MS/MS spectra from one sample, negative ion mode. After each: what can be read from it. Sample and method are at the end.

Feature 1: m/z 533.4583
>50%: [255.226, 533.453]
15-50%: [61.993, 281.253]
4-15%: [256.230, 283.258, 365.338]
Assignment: Ion formula C34H61O4-; adduct and structure open. A better scan would help confirm this. Some main peaks are unassigned, so the spectrum may be mixed. It comes off at 42 s.

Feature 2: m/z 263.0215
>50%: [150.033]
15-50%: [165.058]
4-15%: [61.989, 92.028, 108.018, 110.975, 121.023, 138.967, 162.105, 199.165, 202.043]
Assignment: Best ion formula, uncertain: C9H11O7S-. A better scan would help confirm this. Some main peaks are unassigned, so the spectrum may be mixed. It comes off at 45 s.

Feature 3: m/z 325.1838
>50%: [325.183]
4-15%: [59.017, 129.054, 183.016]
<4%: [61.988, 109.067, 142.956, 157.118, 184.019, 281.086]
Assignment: Best ion formula, uncertain: C18H29O3S-. It comes off at 45 s.

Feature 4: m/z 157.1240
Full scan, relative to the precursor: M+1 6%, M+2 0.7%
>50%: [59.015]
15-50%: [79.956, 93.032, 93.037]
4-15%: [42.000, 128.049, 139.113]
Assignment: C9H17O2-; most likely C9H18O2 as [M-H]-. No structure assigned. A better scan would help confirm this. (p = 0.73). It comes off at 46 s.
Peak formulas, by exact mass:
m/z 139.113 C9H15O- (H2O lost)
m/z 59.015 C2H3O2- (C7H14 lost)

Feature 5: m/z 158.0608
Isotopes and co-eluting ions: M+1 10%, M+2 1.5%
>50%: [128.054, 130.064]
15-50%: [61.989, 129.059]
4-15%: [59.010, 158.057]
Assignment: Ion formula C10H8NO-; adduct and structure open. A better scan would help confirm this. It comes off at 39 s.

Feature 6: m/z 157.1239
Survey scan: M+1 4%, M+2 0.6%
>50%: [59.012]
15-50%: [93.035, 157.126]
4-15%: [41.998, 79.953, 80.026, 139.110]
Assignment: Ion formula C9H17O2-; adduct and structure open. A better scan would help confirm this. Some main peaks are unassigned, so the spectrum may be mixed. It comes off at 50 s.

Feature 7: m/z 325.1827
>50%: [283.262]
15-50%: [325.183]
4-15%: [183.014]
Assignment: Best ion formula, uncertain: C18H29O3S-. A better scan would help confirm this. Some main peaks are unassigned, so the spectrum may be mixed. It comes off at 42 s.

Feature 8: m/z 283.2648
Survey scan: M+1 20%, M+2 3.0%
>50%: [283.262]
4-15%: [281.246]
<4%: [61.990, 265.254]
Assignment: Ion formula C18H35O2-; adduct and structure open. It comes off at 42 s.

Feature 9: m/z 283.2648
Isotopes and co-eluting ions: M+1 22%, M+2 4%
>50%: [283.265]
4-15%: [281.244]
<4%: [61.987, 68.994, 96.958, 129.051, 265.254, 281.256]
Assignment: Best ion formula, uncertain: C18H35O2-. It comes off at 39 s.

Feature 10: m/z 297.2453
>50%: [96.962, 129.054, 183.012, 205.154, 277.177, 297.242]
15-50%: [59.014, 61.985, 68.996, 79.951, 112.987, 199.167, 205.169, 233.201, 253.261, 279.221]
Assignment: Best ion formula, uncertain: C18H33O3-. A better scan would help confirm this. Some main peaks are unassigned, so the spectrum may be mixed. The spectrum may be mixed. It comes off at 46 s.

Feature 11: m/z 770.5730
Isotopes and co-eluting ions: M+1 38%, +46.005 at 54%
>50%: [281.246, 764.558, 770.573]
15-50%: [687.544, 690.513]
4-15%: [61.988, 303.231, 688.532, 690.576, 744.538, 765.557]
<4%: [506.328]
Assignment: Best ion formula, uncertain: C43H81NO8P-. It comes off at 40 s.

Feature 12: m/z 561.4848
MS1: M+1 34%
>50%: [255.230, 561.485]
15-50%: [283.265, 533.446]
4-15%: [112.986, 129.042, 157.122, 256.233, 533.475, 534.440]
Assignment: Best ion formula, uncertain: C36H65O4-. A better scan would help confirm this. (p = 0.87). It comes off at 42 s.
Peak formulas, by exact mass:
m/z 561.485 C36H65O4- (precursor)
m/z 283.265 C18H35O2-
m/z 255.230 C16H31O2-
m/z 157.122 C9H17O2-

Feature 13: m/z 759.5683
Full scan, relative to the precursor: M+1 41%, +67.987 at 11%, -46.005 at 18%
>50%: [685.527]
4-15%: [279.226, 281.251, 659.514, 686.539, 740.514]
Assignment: Best ion formula, uncertain: C41H80N2O8P-. (p = 0.81). It comes off at 40 s.
Peak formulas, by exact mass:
m/z 685.527 C38H74N2O6P- (C3H6O2 lost)
m/z 659.514 C36H72N2O6P- (C5H8O2 lost)

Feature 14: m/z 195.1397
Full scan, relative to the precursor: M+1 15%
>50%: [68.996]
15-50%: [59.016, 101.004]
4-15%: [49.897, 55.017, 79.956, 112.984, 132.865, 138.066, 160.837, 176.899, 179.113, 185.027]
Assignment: C12H19O2-; most likely C12H20O2 as [M-H]-. No structure assigned. Some main peaks are unassigned, so the spectrum may be mixed. It comes off at 47 s.

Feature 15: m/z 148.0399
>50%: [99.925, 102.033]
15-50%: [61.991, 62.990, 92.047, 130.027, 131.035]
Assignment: Best ion formula, uncertain: C8H6NO2-. Some main peaks are unassigned, so the spectrum may be mixed. It comes off at 45 s.

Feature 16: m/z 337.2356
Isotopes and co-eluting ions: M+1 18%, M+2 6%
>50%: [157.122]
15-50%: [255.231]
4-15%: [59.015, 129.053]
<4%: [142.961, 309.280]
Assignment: Best ion formula, uncertain: C18H34NaO4-. Another ion of the same compound would help confirm this. (p = 0.59). It comes off at 48 s.
Peak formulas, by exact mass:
m/z 255.231 C16H31O2- (C2H3NaO2 lost)
m/z 157.122 C9H17O2- (C9H17NaO2 lost)
m/z 129.053 C4H10NaO3-

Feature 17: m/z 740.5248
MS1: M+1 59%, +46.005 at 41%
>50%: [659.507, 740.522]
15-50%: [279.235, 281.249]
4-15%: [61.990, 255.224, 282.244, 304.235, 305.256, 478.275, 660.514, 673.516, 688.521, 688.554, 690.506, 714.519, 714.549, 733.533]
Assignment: Best ion formula, uncertain: C41H75NO8P-. Class: Glycerophospholipids. (p = 0.78). It comes off at 40 s.
Peak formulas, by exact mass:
m/z 740.522 C41H75NO8P- (precursor)
m/z 690.506 C37H73NO8P- (C4H2 lost)
m/z 673.516 C38H74O7P- (C3HNO lost)
m/z 660.514 C40H71NO4P- (CH4O4 lost)
m/z 282.244 C17H32NO2-
m/z 281.249 C18H33O2-

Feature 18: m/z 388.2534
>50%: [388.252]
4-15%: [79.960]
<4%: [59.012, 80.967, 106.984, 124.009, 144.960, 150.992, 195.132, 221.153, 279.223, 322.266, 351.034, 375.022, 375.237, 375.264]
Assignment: Best ion formula, uncertain: C20H38NO4S-. It comes off at 47 s.

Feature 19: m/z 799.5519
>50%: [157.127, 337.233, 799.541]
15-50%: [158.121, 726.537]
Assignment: Best ion formula, uncertain: C44H80O10P-. It comes off at 50 s.

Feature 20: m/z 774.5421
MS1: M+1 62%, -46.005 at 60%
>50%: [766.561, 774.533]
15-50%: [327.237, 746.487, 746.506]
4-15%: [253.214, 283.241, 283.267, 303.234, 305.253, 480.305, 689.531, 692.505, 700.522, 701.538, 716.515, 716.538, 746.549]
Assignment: Mass differences fit CO to 746.549, C2H4 to 746.506. It comes off at 41 s.

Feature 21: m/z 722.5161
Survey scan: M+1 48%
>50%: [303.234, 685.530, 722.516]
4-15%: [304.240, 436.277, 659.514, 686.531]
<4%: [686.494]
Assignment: Best ion formula, uncertain: C41H73NO7P-. It comes off at 40 s.

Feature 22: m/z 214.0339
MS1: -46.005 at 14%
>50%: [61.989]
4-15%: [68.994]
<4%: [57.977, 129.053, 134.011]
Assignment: Tentative formulas, best first: C8H8NO6-, score 0.47. It comes off at 43 s.

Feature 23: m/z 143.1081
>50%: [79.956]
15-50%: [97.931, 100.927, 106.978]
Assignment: Best ion formula, uncertain: C8H15O2-. Some main peaks are unassigned, so the spectrum may be mixed. The spectrum may be mixed. It comes off at 44 s.

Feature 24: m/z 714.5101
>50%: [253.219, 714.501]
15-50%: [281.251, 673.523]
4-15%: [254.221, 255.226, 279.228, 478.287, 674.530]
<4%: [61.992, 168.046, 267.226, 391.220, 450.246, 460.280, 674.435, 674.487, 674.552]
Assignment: C39H73NO8P-; most likely C39H74NO8P as [M-H]-. No structure assigned. It comes off at 40 s.

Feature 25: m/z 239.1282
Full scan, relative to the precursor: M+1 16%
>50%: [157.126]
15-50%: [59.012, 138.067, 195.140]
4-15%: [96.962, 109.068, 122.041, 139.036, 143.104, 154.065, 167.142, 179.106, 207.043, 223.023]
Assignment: Best ion formula, uncertain: C13H19O4-. The call may need more than this one scan. Some main peaks are unassigned, so the spectrum may be mixed. It comes off at 47 s.

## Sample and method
Organism: Homo sapiens
Mass spectrometer: ABI Sciex 6600 TripleTOF
Preparation in this study: Cells washed with PBS, extracted with cold methanol/acetonitrile (1:1), dried, redissolved in acetonitrile/water; HILIC (BEH Amide) with ammonium acetate/hydroxide and acetonitrile gradient; AB Sciex 6600 TripleTOF, positive and negative modes.
Sample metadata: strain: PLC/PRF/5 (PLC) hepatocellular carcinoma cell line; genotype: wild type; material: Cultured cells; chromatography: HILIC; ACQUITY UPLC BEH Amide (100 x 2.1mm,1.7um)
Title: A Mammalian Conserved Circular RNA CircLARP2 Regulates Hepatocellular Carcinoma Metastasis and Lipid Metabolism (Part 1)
